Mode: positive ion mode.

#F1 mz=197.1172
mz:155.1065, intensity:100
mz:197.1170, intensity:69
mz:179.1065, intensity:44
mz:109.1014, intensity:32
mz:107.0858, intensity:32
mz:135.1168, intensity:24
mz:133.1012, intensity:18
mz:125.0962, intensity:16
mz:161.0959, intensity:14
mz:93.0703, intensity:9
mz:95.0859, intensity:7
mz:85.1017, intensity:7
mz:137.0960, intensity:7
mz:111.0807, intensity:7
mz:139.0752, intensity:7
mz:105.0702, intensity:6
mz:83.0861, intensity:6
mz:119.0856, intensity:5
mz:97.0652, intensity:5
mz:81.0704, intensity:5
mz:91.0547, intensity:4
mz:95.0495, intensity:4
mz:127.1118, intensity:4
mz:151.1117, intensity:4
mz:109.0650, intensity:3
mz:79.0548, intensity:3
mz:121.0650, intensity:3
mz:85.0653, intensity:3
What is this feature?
[M+H]+ of C11H16O3; best candidate, uncertain: Loliolide, CC1(C)CC(O)CC2(C)OC(=O)C=C12. (p = 0.54). Observed at 5.2 min.
Assigned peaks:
  197.1170: C11H17O3+ (precursor)
  179.1065: C11H15O2+ loss of H2O
  161.0959: C11H13O+ loss of 2 H2O
  155.1065: C9H15O2+ loss of C2H2O
  139.0752: C8H11O2+ loss of C3H6O
  137.0960: C9H13O+ loss of C2H4O2
  135.1168: C10H15+ loss of CH2O3
  125.0962: C8H13O+ loss of C3H4O2
  119.0856: C9H11+ loss of C2H6O3
  111.0807: C7H11O+ loss of C4H6O2
  109.1014: C8H13+ loss of C3H4O3
  107.0858: C8H11+ loss of C3H6O3
  105.0702: C8H9+ loss of C3H8O3
  97.0652: C6H9O+
  95.0859: C7H11+
  95.0495: C6H7O+
  93.0703: C7H9+
  91.0547: C7H7+
  85.1017: C6H13+
  83.0861: C6H11+
  81.0704: C6H9+
Ranked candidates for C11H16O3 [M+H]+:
  Loliolide, CC1(C)CC(O)CC2(C)OC(=O)C=C12 0.54
  2-acetyl-4,4,6-trimethylcyclohexane-1,3-dione, CC(=O)C1C(=O)C(C)CC(C)(C)C1=O 0.03
  none of these 0.43

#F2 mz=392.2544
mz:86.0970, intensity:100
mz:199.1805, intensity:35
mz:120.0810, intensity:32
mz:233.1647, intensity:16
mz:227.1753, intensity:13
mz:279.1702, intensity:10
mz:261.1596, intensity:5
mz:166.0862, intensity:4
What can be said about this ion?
Tentatively Leu-Ile-Phe, CCC(C)C(NC(=O)C(N)CC(C)C)C(=O)NC(Cc1ccccc1)C(=O)O or a related isomer (C21H33N3O4, [M+H]+). Likely class: Polypeptides. (p = 0.52). Observed at 5.3 min.
Assigned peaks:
  279.1702: C15H23N2O3+
  261.1596: C15H21N2O2+
  233.1647: C14H21N2O+
  227.1753: C12H23N2O2+
  199.1805: C11H23N2O+
  166.0862: C9H12NO2+
  120.0810: C8H10N+
  86.0970: C5H12N+
Ranked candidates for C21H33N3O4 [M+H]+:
  Leu-Leu-Phe, CC(C)CC(N)C(=O)NC(CC(C)C)C(=O)NC(Cc1ccccc1)C(=O)O 0.14
  Ile-Leu-Phe, CCC(C)C(N)C(=O)NC(CC(C)C)C(=O)NC(Cc1ccccc1)C(=O)O 0.05
  Ile-Ile-Phe, CCC(C)C(N)C(=O)NC(C(=O)NC(Cc1ccccc1)C(=O)O)C(C)CC 0.04
  Leu-Ile-Phe, CCC(C)C(NC(=O)C(N)CC(C)C)C(=O)NC(Cc1ccccc1)C(=O)O 0.03
  none of these 0.74

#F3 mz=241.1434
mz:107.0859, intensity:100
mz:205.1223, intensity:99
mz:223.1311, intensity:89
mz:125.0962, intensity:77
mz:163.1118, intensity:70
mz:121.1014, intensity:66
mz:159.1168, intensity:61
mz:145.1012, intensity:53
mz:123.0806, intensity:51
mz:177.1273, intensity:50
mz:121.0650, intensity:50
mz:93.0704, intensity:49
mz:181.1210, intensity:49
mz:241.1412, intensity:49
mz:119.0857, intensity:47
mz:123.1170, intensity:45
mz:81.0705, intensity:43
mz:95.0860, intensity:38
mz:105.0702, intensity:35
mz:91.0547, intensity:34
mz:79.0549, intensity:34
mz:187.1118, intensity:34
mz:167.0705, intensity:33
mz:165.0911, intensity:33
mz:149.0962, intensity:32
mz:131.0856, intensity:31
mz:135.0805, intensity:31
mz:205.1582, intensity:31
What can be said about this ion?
Ion C13H21O4+, likely [M+H]+ of C13H20O4; structure open. (p = 0.83). Observed at 5.3 min.
Assigned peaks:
  241.1412: C13H21O4+ (precursor)
  205.1223: C13H17O2+ loss of 2 H2O
  187.1118: C13H15O+ loss of 3 H2O
  177.1273: C12H17O+ loss of CH2O2 + H2O
  167.0705: C9H11O3+ loss of C4H10O
  165.0911: C10H13O2+ loss of C3H8O2
  163.1118: C11H15O+ loss of C2H6O3
  159.1168: C12H15+ loss of CH6O4
  149.0962: C10H13O+ loss of C3H8O3
  135.0805: C9H11O+
  125.0962: C8H13O+
  123.1170: C9H15+
  121.0650: C8H9O+
  119.0857: C9H11+
  107.0859: C8H11+
  105.0702: C8H9+
  95.0860: C7H11+
  93.0704: C7H9+
  91.0547: C7H7+
  81.0705: C6H9+
  79.0549: C6H7+

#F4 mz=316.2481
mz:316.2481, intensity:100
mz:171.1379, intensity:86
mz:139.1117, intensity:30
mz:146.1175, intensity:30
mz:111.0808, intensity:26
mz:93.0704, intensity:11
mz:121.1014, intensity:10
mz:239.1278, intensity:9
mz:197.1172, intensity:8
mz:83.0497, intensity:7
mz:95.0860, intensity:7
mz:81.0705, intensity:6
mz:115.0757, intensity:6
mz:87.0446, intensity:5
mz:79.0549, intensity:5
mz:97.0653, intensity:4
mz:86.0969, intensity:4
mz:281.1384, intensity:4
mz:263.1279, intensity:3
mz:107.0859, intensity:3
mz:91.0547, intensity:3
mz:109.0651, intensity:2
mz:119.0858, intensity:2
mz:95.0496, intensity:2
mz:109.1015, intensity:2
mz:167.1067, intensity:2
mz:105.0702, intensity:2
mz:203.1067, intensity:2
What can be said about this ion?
Ion formula probably C17H34NO4+. (p = 0.86). Observed at 5.3 min.
Assigned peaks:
  316.2481: C17H34NO4+ (precursor)
  171.1379: C10H19O2+
  146.1175: C7H16NO2+
  139.1117: C9H15O+
  115.0757: C6H11O2+
  111.0808: C7H11O+
  97.0653: C6H9O+
  95.0860: C7H11+
  93.0704: C7H9+
  87.0446: C4H7O2+
  86.0969: C5H12N+
  83.0497: C5H7O+
  81.0705: C6H9+
  79.0549: C6H7+

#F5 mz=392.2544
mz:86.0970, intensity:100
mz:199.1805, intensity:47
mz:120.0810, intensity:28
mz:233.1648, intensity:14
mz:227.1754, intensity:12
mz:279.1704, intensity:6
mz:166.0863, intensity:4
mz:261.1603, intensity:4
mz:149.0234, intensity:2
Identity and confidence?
Tentatively Leu-Leu-Phe, CC(C)CC(N)C(=O)NC(CC(C)C)C(=O)NC(Cc1ccccc1)C(=O)O or a related isomer (C21H33N3O4, [M+H]+). Likely class: Polypeptides. (p = 0.52). Observed at 5.4 min.
Assigned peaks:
  279.1704: C15H23N2O3+
  233.1648: C14H21N2O+
  227.1754: C12H23N2O2+
  199.1805: C11H23N2O+
  166.0863: C9H12NO2+
  120.0810: C8H10N+
  86.0970: C5H12N+
Ranked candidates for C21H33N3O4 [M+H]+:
  Leu-Leu-Phe, CC(C)CC(N)C(=O)NC(CC(C)C)C(=O)NC(Cc1ccccc1)C(=O)O 0.21
  Ile-Leu-Phe, CCC(C)C(N)C(=O)NC(CC(C)C)C(=O)NC(Cc1ccccc1)C(=O)O 0.05
  Leu-Ile-Phe, CCC(C)C(NC(=O)C(N)CC(C)C)C(=O)NC(Cc1ccccc1)C(=O)O 0.05
  Ile-Ile-Phe, CCC(C)C(N)C(=O)NC(C(=O)NC(Cc1ccccc1)C(=O)O)C(C)CC 0.04
  none of these 0.65

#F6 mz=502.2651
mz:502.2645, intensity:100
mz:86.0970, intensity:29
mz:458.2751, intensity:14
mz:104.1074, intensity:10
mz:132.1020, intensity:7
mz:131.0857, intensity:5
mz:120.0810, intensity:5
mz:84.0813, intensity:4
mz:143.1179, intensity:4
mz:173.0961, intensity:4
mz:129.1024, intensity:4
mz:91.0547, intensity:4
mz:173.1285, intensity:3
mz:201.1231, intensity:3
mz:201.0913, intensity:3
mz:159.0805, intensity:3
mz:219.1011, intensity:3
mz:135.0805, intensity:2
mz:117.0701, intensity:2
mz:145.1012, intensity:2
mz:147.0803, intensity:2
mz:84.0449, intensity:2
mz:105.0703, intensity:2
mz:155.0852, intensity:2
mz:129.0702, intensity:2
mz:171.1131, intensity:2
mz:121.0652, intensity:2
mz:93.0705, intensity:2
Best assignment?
Mass differences fit CO2 to 458.2751. Low-mass fragments fit 173.1285 C8H17N2O2+, 171.1131 C8H15N2O2+, 155.0852 C12H11+, 143.1179 C7H15N2O+, 135.0805 C9H11O+, 132.1020 C6H14NO2+, 129.1024 C6H13N2O+, 129.0702 C10H9+, 121.0652 C8H9O+, 120.0810 C8H10N+, 117.0701 C9H9+, 105.0703 C8H9+, 104.1074 C5H14NO+, 93.0705 C7H9+, 91.0547 C7H7+, 86.0970 C5H12N+, 84.0813 C5H10N+, 84.0449 C4H6NO+. Commonly read as 120.0810 (phenylalanine immonium), 104.1074 (choline), 86.0970 (leucine or isoleucine immonium), though other structures fit. Tentative formulas, best first: C25H36N5O6+ 0.13. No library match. Observed at 5.4 min.

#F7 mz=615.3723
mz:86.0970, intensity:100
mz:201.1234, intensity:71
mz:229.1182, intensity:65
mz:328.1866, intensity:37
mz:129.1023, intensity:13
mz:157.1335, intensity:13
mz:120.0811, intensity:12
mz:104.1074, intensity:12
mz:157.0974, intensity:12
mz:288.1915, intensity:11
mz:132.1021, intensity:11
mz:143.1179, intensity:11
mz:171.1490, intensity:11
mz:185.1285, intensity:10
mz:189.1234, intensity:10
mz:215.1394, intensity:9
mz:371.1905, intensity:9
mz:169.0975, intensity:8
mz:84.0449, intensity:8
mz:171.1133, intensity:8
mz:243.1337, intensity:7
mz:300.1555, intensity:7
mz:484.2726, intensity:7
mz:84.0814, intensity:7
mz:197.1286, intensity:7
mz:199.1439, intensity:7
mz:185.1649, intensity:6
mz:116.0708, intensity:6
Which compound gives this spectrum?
Low-mass fragments fit 171.1490 C9H19N2O+, 171.1133 C8H15N2O2+, 169.0975 C8H13N2O2+, 157.1335 C8H17N2O+, 157.0974 C7H13N2O2+, 143.1179 C7H15N2O+, 132.1021 C6H14NO2+, 129.1023 C6H13N2O+, 120.0811 C8H10N+, 116.0708 C5H10NO2+, 104.1074 C5H14NO+, 86.0970 C5H12N+, 84.0814 C5H10N+, 84.0449 C4H6NO+. Commonly read as 86.0970 (leucine or isoleucine immonium), though other structures fit. Tentative formulas, best first: C31H52N4NaO7+ 0.15. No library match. Observed at 5.4 min.

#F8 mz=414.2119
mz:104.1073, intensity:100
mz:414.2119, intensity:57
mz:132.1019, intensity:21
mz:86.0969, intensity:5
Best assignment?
Low-mass fragments fit 132.1019 C6H14NO2+, 104.1073 C5H14NO+, 86.0969 C5H12N+. Commonly read as 104.1073 (choline), though other structures fit. Tentative formulas, best first: C20H32NO8+ 0.89. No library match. Observed at 5.5 min.

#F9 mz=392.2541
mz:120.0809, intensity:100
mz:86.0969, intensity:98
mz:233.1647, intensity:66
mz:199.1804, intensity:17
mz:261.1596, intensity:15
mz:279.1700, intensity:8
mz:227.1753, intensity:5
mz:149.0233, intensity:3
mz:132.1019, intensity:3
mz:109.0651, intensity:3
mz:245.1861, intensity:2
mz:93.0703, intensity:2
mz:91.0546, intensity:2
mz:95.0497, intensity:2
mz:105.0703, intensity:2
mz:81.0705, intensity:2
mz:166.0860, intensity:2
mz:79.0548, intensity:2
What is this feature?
Tentatively Phe-Leu-Ile, CCC(C)C(NC(=O)C(CC(C)C)NC(=O)C(N)Cc1ccccc1)C(=O)O or a related isomer (C21H33N3O4, [M+H]+). Likely class: Polypeptides. (p = 0.52). Observed at 5.5 min.
Assigned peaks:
  279.1700: C15H23N2O3+
  261.1596: C15H21N2O2+
  233.1647: C14H21N2O+
  227.1753: C12H23N2O2+
  199.1804: C11H23N2O+
  120.0809: C8H10N+
  86.0969: C5H12N+

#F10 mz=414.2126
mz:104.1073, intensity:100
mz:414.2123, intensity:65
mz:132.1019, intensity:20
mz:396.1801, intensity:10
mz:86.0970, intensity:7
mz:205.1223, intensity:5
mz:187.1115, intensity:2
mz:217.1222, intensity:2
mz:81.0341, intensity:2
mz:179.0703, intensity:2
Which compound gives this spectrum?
Low-mass fragments fit 132.1019 C6H14NO2+, 104.1073 C5H14NO+, 86.0970 C5H12N+. Commonly read as 104.1073 (choline), though other structures fit. Tentative formulas, best first: C20H32NO8+ 0.46; C21H36NO3S2+ 0.25. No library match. Observed at 5.5 min.

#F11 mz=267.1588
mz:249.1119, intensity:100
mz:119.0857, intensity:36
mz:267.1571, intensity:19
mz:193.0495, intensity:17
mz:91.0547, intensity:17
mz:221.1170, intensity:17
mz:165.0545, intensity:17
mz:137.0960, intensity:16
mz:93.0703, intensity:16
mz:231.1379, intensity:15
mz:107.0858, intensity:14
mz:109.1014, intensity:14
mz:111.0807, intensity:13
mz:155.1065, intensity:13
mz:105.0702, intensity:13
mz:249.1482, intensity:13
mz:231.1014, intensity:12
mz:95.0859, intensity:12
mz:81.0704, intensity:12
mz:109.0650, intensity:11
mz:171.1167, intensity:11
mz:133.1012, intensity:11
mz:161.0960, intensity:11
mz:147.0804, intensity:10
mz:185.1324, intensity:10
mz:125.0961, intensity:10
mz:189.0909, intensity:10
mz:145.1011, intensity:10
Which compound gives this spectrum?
The ion is C15H23O4+. (p = 1.00). Observed at 5.6 min.
Assigned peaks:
  267.1571: C15H23O4+ (precursor)
  249.1482: C15H21O3+ loss of H2O
  231.1379: C15H19O2+ loss of 2 H2O
  221.1170: C13H17O3+ loss of C2H6O
  189.0909: C12H13O2+ loss of C3H10O2
  185.1324: C14H17+ loss of CH6O4
  171.1167: C13H15+ loss of C2H8O4
  165.0545: C9H9O3+
  161.0960: C11H13O+
  155.1065: C9H15O2+
  147.0804: C10H11O+
  137.0960: C9H13O+
  125.0961: C8H13O+
  119.0857: C9H11+
  111.0807: C7H11O+
  109.1014: C8H13+
  109.0650: C7H9O+
  107.0858: C8H11+
  105.0702: C8H9+
  95.0859: C7H11+
  93.0703: C7H9+
  91.0547: C7H7+
  81.0704: C6H9+

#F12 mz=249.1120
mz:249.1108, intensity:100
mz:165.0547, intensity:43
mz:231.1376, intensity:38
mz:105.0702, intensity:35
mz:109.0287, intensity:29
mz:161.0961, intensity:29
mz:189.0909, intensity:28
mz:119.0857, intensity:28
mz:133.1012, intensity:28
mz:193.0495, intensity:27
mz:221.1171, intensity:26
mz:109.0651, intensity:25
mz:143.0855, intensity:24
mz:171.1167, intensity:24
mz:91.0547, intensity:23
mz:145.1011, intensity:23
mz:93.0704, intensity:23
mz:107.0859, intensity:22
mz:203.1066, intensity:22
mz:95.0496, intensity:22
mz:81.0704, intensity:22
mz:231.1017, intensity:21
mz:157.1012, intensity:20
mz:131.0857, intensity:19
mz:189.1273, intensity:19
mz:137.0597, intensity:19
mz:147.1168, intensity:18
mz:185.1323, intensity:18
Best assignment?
Mass differences fit CO to 221.1171, CH2O2 to 203.1066, C4H8 to 193.0495, C2H4O2 to 189.0909. Low-mass fragments fit 171.1167 C13H15+, 157.1012 C12H13+, 143.0855 C11H11+, 119.0857 C9H11+, 109.0651 C7H9O+, 109.0287 C6H5O2+, 107.0859 C8H11+, 105.0702 C8H9+, 95.0496 C6H7O+, 93.0704 C7H9+, 91.0547 C7H7+, 81.0704 C6H9+. Commonly read as 91.0547 (benzyl or tropylium), though other structures fit. Formula: undetermined. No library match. Observed at 5.6 min.

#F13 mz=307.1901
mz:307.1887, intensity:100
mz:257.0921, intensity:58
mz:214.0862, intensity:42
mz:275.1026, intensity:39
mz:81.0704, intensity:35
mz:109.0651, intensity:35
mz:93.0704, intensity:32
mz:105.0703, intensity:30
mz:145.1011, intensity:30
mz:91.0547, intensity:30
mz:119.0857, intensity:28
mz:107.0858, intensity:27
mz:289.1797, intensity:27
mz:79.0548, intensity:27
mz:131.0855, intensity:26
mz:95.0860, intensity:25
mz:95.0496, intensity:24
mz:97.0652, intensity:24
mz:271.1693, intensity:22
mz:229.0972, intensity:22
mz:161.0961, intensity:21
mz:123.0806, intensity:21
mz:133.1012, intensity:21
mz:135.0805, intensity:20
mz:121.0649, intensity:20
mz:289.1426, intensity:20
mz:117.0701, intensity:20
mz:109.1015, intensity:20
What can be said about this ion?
Mass differences fit H2O to 289.1797, 2 H2O to 271.1693. Low-mass fragments fit 135.0805 C9H11O+, 121.0649 C8H9O+, 119.0857 C9H11+, 117.0701 C9H9+, 109.1015 C8H13+, 109.0651 C7H9O+, 107.0858 C8H11+, 105.0703 C8H9+, 97.0652 C6H9O+, 95.0860 C7H11+, 95.0496 C6H7O+, 93.0704 C7H9+, 91.0547 C7H7+, 81.0704 C6H9+, 79.0548 C6H7+. Commonly read as 91.0547 (benzyl or tropylium), though other structures fit. Formula: undetermined. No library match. Observed at 5.7 min.

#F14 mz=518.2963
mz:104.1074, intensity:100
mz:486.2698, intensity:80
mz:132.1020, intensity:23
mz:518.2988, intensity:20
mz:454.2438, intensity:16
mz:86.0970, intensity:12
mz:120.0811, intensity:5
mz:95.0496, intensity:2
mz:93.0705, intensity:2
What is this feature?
Mass differences fit CH4O to 486.2698. Tentative formulas, best first: C25H44NO10+ 0.57; C26H48NO5S2+ 0.18. Under C25H44NO10+: main product ions: 486.2698 C24H40NO9+, 454.2438 C23H36NO8+. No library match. Observed at 5.7 min.

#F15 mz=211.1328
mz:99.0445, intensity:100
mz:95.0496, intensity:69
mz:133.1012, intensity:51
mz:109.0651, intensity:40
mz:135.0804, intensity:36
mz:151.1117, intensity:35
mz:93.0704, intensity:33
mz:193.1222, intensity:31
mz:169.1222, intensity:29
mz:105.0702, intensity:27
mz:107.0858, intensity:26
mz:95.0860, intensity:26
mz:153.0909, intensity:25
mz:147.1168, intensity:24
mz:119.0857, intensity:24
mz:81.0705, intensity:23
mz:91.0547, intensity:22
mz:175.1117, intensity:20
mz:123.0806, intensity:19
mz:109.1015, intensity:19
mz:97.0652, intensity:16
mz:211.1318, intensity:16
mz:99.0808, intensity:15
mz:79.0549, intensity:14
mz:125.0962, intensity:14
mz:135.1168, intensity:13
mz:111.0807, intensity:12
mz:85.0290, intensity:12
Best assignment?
Mass differences fit H2O to 193.1222, 2 H2O to 175.1117, C2H2O to 169.1222, C2H4O2 to 151.1117. Low-mass fragments fit 169.1222 C10H17O2+, 151.1117 C10H15O+, 135.1168 C10H15+, 135.0804 C9H11O+, 125.0962 C8H13O+, 119.0857 C9H11+, 111.0807 C7H11O+, 109.1015 C8H13+, 109.0651 C7H9O+, 107.0858 C8H11+, 105.0702 C8H9+, 99.0808 C6H11O+, 99.0445 C5H7O2+, 97.0652 C6H9O+, 95.0860 C7H11+, 95.0496 C6H7O+, 93.0704 C7H9+, 91.0547 C7H7+, 85.0290 C4H5O2+, 81.0705 C6H9+, 79.0549 C6H7+. Commonly read as 91.0547 (benzyl or tropylium), though other structures fit. Formula: undetermined. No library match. Observed at 5.8 min.

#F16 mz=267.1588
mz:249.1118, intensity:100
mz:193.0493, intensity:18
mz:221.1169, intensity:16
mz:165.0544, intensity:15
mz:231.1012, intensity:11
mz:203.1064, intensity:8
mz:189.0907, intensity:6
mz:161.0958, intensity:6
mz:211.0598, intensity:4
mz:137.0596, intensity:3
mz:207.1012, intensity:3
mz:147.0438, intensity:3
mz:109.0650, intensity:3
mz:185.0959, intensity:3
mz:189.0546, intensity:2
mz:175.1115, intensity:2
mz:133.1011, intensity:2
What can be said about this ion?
The ion is C15H23O4+. A better scan would help confirm this. Much of the strong signal is not assigned to this ion. Observed at 5.8 min.

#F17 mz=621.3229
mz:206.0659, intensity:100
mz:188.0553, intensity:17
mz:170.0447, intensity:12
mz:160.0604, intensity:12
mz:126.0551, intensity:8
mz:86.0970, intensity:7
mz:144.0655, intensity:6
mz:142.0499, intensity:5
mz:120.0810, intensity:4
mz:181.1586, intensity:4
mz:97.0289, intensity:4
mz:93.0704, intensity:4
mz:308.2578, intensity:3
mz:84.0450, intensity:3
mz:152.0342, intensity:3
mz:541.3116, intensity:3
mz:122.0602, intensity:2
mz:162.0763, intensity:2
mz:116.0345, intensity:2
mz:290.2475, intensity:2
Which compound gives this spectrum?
Low-mass fragments fit 144.0655 C6H10NO3+, 142.0499 C6H8NO3+, 126.0551 C6H8NO2+, 86.0970 C5H12N+. Formula: undetermined. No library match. Observed at 5.9 min.

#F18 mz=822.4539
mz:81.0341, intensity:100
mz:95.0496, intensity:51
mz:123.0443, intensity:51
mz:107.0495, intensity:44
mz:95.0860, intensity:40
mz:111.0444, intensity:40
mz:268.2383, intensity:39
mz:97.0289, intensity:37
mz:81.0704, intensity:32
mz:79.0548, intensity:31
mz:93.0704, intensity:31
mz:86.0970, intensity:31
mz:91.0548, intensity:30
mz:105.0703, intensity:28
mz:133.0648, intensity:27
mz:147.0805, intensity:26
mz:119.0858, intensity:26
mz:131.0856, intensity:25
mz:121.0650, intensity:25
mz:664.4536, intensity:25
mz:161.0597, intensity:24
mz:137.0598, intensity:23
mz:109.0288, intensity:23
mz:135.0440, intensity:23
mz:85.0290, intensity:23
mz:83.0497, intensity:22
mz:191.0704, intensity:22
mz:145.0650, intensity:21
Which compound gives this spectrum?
Low-mass fragments fit 123.0443 C7H7O2+, 121.0650 C8H9O+, 119.0858 C9H11+, 111.0444 C6H7O2+, 109.0288 C6H5O2+, 107.0495 C7H7O+, 105.0703 C8H9+, 97.0289 C5H5O2+, 95.0860 C7H11+, 95.0496 C6H7O+, 93.0704 C7H9+, 91.0548 C7H7+, 86.0970 C5H12N+, 85.0290 C4H5O2+, 83.0497 C5H7O+, 81.0704 C6H9+, 81.0341 C5H5O+, 79.0548 C6H7+. Commonly read as 91.0548 (benzyl or tropylium), 86.0970 (leucine or isoleucine immonium), though other structures fit. Formula: undetermined. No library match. Observed at 6.0 min.

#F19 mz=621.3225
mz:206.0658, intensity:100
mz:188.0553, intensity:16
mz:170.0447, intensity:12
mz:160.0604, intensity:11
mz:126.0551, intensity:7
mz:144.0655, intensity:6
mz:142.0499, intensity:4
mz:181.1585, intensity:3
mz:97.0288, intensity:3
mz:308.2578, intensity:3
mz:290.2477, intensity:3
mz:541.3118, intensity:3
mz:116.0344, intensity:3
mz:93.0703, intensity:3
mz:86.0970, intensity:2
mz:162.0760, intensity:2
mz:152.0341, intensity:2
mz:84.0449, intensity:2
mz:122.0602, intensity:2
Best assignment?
Low-mass fragments fit 144.0655 C6H10NO3+, 126.0551 C6H8NO2+. Formula: undetermined. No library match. Observed at 6.0 min.

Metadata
Source given for the study: environmental samples
Mass spectrometer: Q Exactive
Sample: extract: PPL solid-phase extraction; setting: sea foam; material: seawater dissolved organic matter
Data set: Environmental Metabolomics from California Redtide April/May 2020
